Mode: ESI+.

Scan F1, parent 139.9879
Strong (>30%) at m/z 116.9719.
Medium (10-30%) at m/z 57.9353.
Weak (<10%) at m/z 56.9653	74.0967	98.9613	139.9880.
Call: Likely inorganic or metal-containing ion. This scan alone may not settle the call. Estimated probability 0.78. Eluted at 6.2 min.

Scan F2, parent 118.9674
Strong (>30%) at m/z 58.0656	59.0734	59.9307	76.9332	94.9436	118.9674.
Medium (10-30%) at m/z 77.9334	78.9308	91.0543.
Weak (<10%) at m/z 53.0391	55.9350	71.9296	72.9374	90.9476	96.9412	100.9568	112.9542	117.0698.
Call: Likely inorganic or metal-containing ion. Estimated probability 0.80. Eluted at 6.2 min.

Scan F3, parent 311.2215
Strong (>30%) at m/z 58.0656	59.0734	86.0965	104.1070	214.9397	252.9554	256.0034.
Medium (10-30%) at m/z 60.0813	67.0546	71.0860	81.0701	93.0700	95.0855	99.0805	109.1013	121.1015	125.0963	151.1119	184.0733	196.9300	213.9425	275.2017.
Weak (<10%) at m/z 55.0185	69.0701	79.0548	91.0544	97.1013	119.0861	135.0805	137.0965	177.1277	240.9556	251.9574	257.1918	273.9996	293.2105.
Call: Mass differences fit 2 H2O to 275.2017. By mass alone: 151.1119 C10H15O+, 137.0965 C9H13O+, 135.0805 C9H11O+, 125.0963 C8H13O+, 121.1015 C9H13+, 119.0861 C9H11+, 109.1013 C8H13+, 104.1070 C5H14NO+, 99.0805 C6H11O+, 97.1013 C7H13+, 95.0855 C7H11+, 93.0700 C7H9+, 91.0544 C7H7+, 86.0965 C5H12N+, 81.0701 C6H9+, 79.0548 C6H7+, 71.0860 C5H11+, 69.0701 C5H9+, 67.0546 C5H7+, 60.0813 C3H10N+, 58.0656 C3H8N+, 55.0185 C3H3O+. Possible markers: 104.1070 (choline). Formula: undetermined. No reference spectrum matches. Eluted at 6.2 min.

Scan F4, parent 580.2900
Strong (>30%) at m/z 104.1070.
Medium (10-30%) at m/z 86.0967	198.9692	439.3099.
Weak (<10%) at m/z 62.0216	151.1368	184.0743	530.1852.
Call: By mass alone: 104.1070 C5H14NO+, 86.0967 C5H12N+. Possible markers: 104.1070 (choline). Formula: undetermined. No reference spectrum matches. Eluted at 6.3 min.

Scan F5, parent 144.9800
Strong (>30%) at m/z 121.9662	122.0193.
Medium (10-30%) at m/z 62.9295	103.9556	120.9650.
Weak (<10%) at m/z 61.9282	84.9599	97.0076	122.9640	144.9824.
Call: Likely inorganic or metal-containing ion. Estimated probability 0.80. Eluted at 6.3 min.

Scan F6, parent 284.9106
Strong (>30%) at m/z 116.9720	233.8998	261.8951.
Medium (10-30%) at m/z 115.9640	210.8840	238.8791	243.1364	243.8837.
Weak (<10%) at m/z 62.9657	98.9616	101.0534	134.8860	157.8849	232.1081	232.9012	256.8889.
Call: Likely inorganic or metal-containing ion. Estimated probability 0.80. Eluted at 6.3 min.

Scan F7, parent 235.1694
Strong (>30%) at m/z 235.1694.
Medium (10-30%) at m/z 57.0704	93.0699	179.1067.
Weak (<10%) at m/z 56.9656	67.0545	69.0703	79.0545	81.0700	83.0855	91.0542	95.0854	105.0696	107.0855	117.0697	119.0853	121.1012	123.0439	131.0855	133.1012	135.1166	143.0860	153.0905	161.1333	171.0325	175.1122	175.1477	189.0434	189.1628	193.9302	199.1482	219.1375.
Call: Ion formula C15H23O2+; adduct and structure open. This scan alone may not settle the call. Estimated probability 0.98. Eluted at 6.3 min.
Peaks:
- 57.0704 C4H9+
- 67.0545 C5H7+
- 79.0545 C6H7+
- 81.0700 C6H9+
- 91.0542 C7H7+
- 93.0699 C7H9+
- 95.0854 C7H11+
- 105.0696 C8H9+
- 107.0855 C8H11+
- 117.0697 C9H9+
- 119.0853 C9H11+
- 121.1012 C9H13+
- 123.0439 C7H7O2+
- 131.0855 C10H11+
- 133.1012 C10H13+
- 135.1166 C10H15+
- 161.1333 C12H17+
- 175.1477 C13H19+
- 179.1067 C11H15O2+
- 199.1482 C15H19+
- 235.1694 C15H23O2+ (precursor)

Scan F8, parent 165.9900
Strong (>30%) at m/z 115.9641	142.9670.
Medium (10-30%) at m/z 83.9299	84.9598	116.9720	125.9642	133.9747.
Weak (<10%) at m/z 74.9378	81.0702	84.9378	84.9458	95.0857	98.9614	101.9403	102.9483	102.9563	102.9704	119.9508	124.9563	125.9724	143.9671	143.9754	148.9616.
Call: Likely inorganic or metal-containing ion. Estimated probability 0.80. Eluted at 6.3 min.

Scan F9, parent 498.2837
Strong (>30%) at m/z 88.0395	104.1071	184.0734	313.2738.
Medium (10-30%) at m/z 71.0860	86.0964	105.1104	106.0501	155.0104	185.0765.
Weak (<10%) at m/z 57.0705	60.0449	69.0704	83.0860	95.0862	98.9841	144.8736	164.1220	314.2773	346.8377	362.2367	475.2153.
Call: Tentatively the lipid LPS 16:0 (C22H44NO9P, [M+H]+). Estimated probability 0.54. Eluted at 6.3 min.
Peaks:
- 57.0705 C4H9+
- 60.0449 C2H6NO+
- 69.0704 C5H9+
- 71.0860 C5H11+
- 83.0860 C6H11+
- 86.0964 C5H12N+
- 88.0395 C3H6NO2+
- 95.0862 C7H11+
- 98.9841 H4O4P+
- 104.1071 C5H14NO+
- 106.0501 C3H8NO3+
- 155.0104 C3H8O5P+
- 184.0734 C5H15NO4P+
- 313.2738 C19H37O3+

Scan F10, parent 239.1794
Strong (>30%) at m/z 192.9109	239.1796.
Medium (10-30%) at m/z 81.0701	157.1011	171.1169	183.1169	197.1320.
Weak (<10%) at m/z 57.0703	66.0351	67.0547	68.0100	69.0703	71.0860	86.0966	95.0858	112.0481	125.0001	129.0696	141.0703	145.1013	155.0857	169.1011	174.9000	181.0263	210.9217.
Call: Mass differences fit C3H6 to 197.1320, C4H8 to 183.1169, C5H8 to 171.1169. By mass alone: 171.1169 C13H15+, 169.1011 C13H13+, 157.1011 C12H13+, 155.0857 C12H11+, 145.1013 C11H13+, 141.0703 C11H9+, 129.0696 C10H9+, 95.0858 C7H11+, 81.0701 C6H9+, 71.0860 C5H11+, 69.0703 C5H9+, 67.0547 C5H7+, 57.0703 C4H9+. Formula: undetermined. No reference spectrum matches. Eluted at 6.3 min.

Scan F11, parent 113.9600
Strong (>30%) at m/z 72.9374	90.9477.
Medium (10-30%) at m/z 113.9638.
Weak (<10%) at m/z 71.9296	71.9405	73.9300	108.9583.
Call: Likely inorganic or metal-containing ion. Estimated probability 0.80. Eluted at 6.3 min.

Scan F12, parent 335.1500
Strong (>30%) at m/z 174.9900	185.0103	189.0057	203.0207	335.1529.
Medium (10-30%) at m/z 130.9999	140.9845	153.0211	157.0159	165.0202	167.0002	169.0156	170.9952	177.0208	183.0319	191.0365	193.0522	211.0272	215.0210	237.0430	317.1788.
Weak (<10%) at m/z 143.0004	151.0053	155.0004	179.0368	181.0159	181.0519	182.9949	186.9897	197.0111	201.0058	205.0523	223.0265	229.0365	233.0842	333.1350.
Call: Reads as nickel adduct ion (NiC16H27N3O+). This scan alone may not settle the call. Estimated probability 0.82. Eluted at 6.4 min.

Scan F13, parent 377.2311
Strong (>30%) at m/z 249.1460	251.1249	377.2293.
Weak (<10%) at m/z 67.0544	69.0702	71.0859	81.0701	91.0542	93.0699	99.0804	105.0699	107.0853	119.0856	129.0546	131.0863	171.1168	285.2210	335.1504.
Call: Best ion formula, uncertain: C20H34NaO5+. This scan alone may not settle the call. Estimated probability 0.86. Eluted at 6.4 min.
Peaks:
- 67.0544 C5H7+
- 69.0702 C5H9+
- 71.0859 C5H11+
- 81.0701 C6H9+
- 91.0542 C7H7+
- 93.0699 C7H9+
- 99.0804 C6H11O+
- 105.0699 C8H9+
- 107.0853 C8H11+
- 119.0856 C9H11+
- 129.0546 C6H9O3+
- 131.0863 C10H11+
- 171.1168 C13H15+
- 249.1460 C13H22NaO3+
- 251.1249 C12H20NaO4+
- 285.2210 C20H29O+
- 377.2293 C20H34NaO5+ (precursor)
Ranked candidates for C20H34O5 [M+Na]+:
- 13% dinoprost, CCCCCC(O)C=CC1C(O)CC(O)C1CC=CCCCC(=O)O
- 4% 13,14-dihydro-15-keto-PGF2alpha (LMFA03010027), CCCCCC(=O)CCC1C(O)CC(O)C1CC=CCCCC(=O)O
- 83% none of these

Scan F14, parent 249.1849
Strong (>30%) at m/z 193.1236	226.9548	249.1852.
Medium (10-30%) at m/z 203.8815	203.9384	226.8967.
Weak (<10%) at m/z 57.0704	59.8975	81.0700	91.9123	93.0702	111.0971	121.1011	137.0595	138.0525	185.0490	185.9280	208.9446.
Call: Best ion formula, uncertain: C16H25O2+. Eluted at 6.4 min.

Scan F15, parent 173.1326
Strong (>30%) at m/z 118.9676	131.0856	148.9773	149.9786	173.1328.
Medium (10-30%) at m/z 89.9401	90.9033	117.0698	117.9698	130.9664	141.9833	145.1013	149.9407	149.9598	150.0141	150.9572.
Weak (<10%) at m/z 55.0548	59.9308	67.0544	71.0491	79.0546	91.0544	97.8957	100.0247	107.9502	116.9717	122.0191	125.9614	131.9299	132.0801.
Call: Ion formula C13H17+; adduct and structure open. This scan alone may not settle the call. Much of the strong signal is not assigned to this ion. Eluted at 6.4 min.

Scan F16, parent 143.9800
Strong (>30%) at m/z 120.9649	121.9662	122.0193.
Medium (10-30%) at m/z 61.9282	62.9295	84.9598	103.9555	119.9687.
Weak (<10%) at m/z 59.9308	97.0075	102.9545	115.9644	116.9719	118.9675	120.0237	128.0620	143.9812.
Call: Likely inorganic or metal-containing ion. Estimated probability 0.80. Eluted at 6.5 min.

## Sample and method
Organism or sample type: Mus musculus
Acquired on: Q Exactive
Study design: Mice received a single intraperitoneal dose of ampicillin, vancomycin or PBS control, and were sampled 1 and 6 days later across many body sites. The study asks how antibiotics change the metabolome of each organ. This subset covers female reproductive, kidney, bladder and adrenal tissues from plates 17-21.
Sex: female
Method: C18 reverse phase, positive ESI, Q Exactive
Material: adrenal gland
Extract: methanol-water (1:1)
Study: ABX 3D Mouse Plates 17-21
